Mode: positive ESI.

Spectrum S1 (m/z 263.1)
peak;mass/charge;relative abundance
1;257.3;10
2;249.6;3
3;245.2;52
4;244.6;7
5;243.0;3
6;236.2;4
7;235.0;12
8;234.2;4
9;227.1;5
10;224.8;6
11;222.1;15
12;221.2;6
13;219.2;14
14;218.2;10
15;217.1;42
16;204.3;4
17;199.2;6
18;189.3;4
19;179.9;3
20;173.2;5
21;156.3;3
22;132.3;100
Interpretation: Best ion formula, uncertain: C11H23N2O3S+. The call may need more than this one scan. Retention 12.3 min. Collision energy 35.

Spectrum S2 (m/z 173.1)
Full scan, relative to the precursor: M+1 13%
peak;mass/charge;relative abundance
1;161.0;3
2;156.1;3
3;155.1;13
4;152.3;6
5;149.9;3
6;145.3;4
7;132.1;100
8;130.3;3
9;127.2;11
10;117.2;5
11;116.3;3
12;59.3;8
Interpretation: Best ion formula, uncertain: C8H17N2O2+. The call may need more than this one scan. Retention 12.4 min. Collision energy 35.

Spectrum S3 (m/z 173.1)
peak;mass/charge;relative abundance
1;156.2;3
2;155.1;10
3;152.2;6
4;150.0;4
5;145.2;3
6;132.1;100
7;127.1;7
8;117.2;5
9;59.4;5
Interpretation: Best ion formula, uncertain: C8H17N2O2+. The call may need more than this one scan. Retention 12.4 min. Collision energy 35.

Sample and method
Species named by the depositors: Arabidopsis thaliana
Instrument: LTQ-FT (Thermo Fisher Scientific)
This injection: genotype: wild-type; organism: Arabidopsis thaliana; isolate: KDRI2022_SE20_AT0001
Data set: Arabidopsis thaliana leaf metabolite analysis for a software test
Accession: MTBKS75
